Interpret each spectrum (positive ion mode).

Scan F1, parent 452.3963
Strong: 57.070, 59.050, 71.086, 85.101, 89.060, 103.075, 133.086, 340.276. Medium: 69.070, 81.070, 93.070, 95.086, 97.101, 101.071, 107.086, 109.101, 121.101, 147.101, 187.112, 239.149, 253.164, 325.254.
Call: Best ion formula, uncertain: C24H54NO6+. RT = 5.2 min.
Fragment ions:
- 57.070 C4H9+
- 59.050 C3H7O+
- 69.070 C5H9+
- 71.086 C5H11+
- 81.070 C6H9+
- 85.101 C6H13+
- 93.070 C7H9+
- 95.086 C7H11+
- 97.101 C7H13+
- 103.075 C5H11O2+
- 107.086 C8H11+
- 109.101 C8H13+
- 147.101 C7H15O3+
- 239.149 C10H23O6+
- 253.164 C11H25O6+
Structure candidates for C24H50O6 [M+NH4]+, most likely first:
- CCCCCCCCCCCCCOCCOCCOCCOCCOCCOC: 26%
- CCCCCCCCCCCCCCOCCOCCOCCOCCOCCO: 5%
- none of these: 69%

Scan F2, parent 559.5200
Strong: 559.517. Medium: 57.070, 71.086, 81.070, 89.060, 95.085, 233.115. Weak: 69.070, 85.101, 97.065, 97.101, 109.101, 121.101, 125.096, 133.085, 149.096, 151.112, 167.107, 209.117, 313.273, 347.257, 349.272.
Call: Best ion formula, uncertain: C34H68N2NaO2+. This ion alone may not settle the call. RT = 5.2 min.
Fragment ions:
- 57.070 C4H9+
- 69.070 C5H9+
- 71.086 C5H11+
- 81.070 C6H9+
- 85.101 C6H13+
- 95.085 C7H11+
- 97.065 C6H9O+
- 97.101 C7H13+
- 109.101 C8H13+
- 149.096 C10H13O+
- 151.112 C10H15O+
- 167.107 C10H15O2+
- 559.517 C34H68N2NaO2+ (precursor)

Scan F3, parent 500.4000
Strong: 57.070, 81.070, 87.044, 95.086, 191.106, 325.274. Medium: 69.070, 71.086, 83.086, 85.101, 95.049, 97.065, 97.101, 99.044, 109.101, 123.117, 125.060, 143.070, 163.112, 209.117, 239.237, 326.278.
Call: By mass alone: 123.117 C9H15+, 109.101 C8H13+, 97.101 C7H13+, 95.086 C7H11+, 87.044 C4H7O2+, 85.101 C6H13+, 83.086 C6H11+, 81.070 C6H9+, 71.086 C5H11+, 69.070 C5H9+, 57.070 C4H9+. RT = 5.3 min

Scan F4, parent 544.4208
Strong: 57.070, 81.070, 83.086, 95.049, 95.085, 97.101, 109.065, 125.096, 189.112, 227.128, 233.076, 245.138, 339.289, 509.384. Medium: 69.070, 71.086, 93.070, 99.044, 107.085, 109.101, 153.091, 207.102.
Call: Best ion formula, uncertain: C30H58NO7+. RT = 5.4 min.
Fragment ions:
- 57.070 C4H9+
- 69.070 C5H9+
- 71.086 C5H11+
- 81.070 C6H9+
- 83.086 C6H11+
- 93.070 C7H9+
- 95.049 C6H7O+
- 95.085 C7H11+
- 97.101 C7H13+
- 99.044 C5H7O2+
- 107.085 C8H11+
- 109.065 C7H9O+
- 109.101 C8H13+
- 153.091 C9H13O2+
- 189.112 C9H17O4+
- 207.102 C12H15O3+
- 227.128 C12H19O4+
- 245.138 C12H21O5+
- 339.289 C21H39O3+
- 509.384 C30H53O6+

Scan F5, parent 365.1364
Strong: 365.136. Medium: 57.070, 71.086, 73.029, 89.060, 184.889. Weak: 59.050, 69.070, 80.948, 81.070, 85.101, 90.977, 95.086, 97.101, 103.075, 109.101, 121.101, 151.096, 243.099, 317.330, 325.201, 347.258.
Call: Best ion formula, uncertain: C20H22NaO5+. RT = 5.4 min.
Fragment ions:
- 57.070 C4H9+
- 59.050 C3H7O+
- 69.070 C5H9+
- 71.086 C5H11+
- 73.029 C3H5O2+
- 81.070 C6H9+
- 85.101 C6H13+
- 95.086 C7H11+
- 97.101 C7H13+
- 103.075 C5H11O2+
- 109.101 C8H13+
- 151.096 C6H15O4+
- 243.099 C13H16NaO3+
- 365.136 C20H22NaO5+ (precursor)

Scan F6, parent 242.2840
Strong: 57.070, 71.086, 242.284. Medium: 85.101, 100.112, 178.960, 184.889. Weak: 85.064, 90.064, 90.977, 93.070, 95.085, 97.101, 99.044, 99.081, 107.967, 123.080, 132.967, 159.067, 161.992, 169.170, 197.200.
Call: The ion is C16H36N+. A better scan would help confirm this. RT = 5.4 min.
Fragment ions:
- 57.070 C4H9+
- 71.086 C5H11+
- 85.101 C6H13+
- 97.101 C7H13+
- 100.112 C6H14N+
- 242.284 C16H36N+ (precursor)

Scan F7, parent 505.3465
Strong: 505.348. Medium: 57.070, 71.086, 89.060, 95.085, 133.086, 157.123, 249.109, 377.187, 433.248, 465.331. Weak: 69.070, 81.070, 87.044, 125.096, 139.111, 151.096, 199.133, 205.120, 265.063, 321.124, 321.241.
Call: By mass alone: 95.085 C7H11+, 89.060 C4H9O2+, 87.044 C4H7O2+, 81.070 C6H9+, 71.086 C5H11+, 69.070 C5H9+, 57.070 C4H9+. Possible markers: 89.060 (polyethylene glycol unit). RT = 5.4 min

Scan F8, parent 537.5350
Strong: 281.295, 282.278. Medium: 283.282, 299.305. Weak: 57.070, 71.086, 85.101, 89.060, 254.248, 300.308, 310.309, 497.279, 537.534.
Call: [M+H]+ of C34H68N2O2; a weak lead is N-[2-(hexadecanoylamino)ethyl]hexadecanamide, CCCCCCCCCCCCCCCC(=O)NCCNC(=O)CCCCCCCCCCCCCCC or something close to it. RT = 5.4 min.
Fragment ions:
- 281.295 C18H37N2+
- 282.278 C18H36NO+
- 299.305 C18H39N2O+
- 537.534 C34H69N2O2+ (precursor)
Structure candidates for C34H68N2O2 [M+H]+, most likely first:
- N-[2-(hexadecanoylamino)ethyl]hexadecanamide, CCCCCCCCCCCCCCCC(=O)NCCNC(=O)CCCCCCCCCCCCCCC: 68%
- none of these: 32%

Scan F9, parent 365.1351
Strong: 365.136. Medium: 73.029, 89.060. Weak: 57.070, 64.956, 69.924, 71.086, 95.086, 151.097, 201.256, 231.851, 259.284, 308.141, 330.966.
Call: [M+Na]+ of C20H22O5; best candidate, uncertain: Di(propylene glycol) dibenzoate, CC(COCC(C)OC(=O)c1ccccc1)OC(=O)c1ccccc1. This ion alone may not settle the call. RT = 5.5 min.
Fragment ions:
- 57.070 C4H9+
- 71.086 C5H11+
- 73.029 C3H5O2+
- 95.086 C7H11+
- 151.097 C6H15O4+
- 308.141 C20H20O3+•
- 365.136 C20H22NaO5+ (precursor)

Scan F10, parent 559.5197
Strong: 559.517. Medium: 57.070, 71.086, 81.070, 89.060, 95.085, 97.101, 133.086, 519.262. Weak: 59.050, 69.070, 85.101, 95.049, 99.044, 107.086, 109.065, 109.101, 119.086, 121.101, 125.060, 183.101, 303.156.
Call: Best ion formula, uncertain: C34H68N2NaO2+. This ion alone may not settle the call. RT = 5.6 min.
Fragment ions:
- 57.070 C4H9+
- 59.050 C3H7O+
- 69.070 C5H9+
- 71.086 C5H11+
- 81.070 C6H9+
- 85.101 C6H13+
- 95.049 C6H7O+
- 95.085 C7H11+
- 97.101 C7H13+
- 99.044 C5H7O2+
- 107.086 C8H11+
- 109.065 C7H9O+
- 109.101 C8H13+
- 119.086 C9H11+
- 125.060 C7H9O2+
- 559.517 C34H68N2NaO2+ (precursor)

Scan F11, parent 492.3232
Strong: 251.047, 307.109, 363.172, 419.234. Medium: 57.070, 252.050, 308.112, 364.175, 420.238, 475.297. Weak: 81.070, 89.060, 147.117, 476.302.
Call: [M+NH4]+ of C28H43O4P; best candidate, uncertain: bis(2,4-ditert-butylphenyl) hydrogen phosphate, CC(C)(C)c1ccc(OP(=O)(O)Oc2ccc(C(C)(C)C)cc2C(C)(C)C)c(C(C)(C)C)c1. RT = 5.6 min.
Fragment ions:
- 57.070 C4H9+
- 251.047 C12H12O4P+
- 307.109 C16H20O4P+
- 363.172 C20H28O4P+
- 419.234 C24H36O4P+
- 475.297 C28H44O4P+
Structure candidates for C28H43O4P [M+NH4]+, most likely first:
- bis(2,4-ditert-butylphenyl) hydrogen phosphate, CC(C)(C)c1ccc(OP(=O)(O)Oc2ccc(C(C)(C)C)cc2C(C)(C)C)c(C(C)(C)C)c1: 64%
- bis(2,6-ditert-butylphenyl) hydrogen phosphate, CC(C)(C)c1cccc(C(C)(C)C)c1OP(=O)(O)Oc1c(C(C)(C)C)cccc1C(C)(C)C: 4%
- bis(3,5-ditert-butylphenyl) hydrogen phosphate, CC(C)(C)c1cc(OP(=O)(O)Oc2cc(C(C)(C)C)cc(C(C)(C)C)c2)cc(C(C)(C)C)c1: 3%
- none of these: 29%

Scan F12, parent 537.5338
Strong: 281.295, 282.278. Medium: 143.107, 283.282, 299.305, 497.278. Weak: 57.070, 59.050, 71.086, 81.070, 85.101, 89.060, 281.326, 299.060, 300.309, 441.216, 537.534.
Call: [M+H]+ of C34H68N2O2; a weak lead is N-[2-(hexadecanoylamino)ethyl]hexadecanamide, CCCCCCCCCCCCCCCC(=O)NCCNC(=O)CCCCCCCCCCCCCCC or something close to it. RT = 5.6 min.
Fragment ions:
- 143.107 C8H15O2+
- 281.295 C18H37N2+
- 282.278 C18H36NO+
- 299.305 C18H39N2O+
- 537.534 C34H69N2O2+ (precursor)
Structure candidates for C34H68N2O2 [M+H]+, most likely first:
- N-[2-(hexadecanoylamino)ethyl]hexadecanamide, CCCCCCCCCCCCCCCC(=O)NCCNC(=O)CCCCCCCCCCCCCCC: 67%
- none of these: 33%

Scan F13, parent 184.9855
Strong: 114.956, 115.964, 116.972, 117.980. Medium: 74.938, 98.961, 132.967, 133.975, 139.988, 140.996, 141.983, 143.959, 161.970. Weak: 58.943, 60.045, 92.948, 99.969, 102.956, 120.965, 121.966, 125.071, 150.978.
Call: Reads as inorganic or metal-containing ion. RT = 5.6 min

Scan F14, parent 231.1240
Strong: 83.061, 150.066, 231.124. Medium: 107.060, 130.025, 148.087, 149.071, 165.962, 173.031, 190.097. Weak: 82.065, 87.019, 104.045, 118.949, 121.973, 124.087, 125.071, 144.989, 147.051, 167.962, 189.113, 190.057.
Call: Ion C12H15N4O+, likely [M+H]+ of C12H14N4O; structure open. A better scan would help confirm this. RT = 5.7 min.
Fragment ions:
- 82.065 C5H8N+
- 83.061 C4H7N2+
- 107.060 C6H7N2+
- 125.071 C6H9N2O+
- 148.087 C8H10N3+
- 149.071 C8H9N2O+
- 150.066 C7H8N3O+
- 189.113 C10H13N4+
- 190.097 C10H12N3O+
- 231.124 C12H15N4O+ (precursor)

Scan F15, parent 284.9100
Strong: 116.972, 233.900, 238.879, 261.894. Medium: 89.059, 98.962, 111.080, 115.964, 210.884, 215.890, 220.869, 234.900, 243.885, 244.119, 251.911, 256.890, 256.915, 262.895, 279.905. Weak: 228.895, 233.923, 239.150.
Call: Reads as inorganic or metal-containing ion. RT = 5.7 min

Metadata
Organism or sample type: Homo sapiens
Instrument: Q Exactive
Study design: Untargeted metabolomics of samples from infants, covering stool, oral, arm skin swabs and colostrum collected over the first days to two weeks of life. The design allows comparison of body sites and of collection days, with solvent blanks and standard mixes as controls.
Material: arm skin swab
Time: day 1
Method: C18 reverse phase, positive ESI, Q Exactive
Extract: ethanol-water (9:1)
Accession: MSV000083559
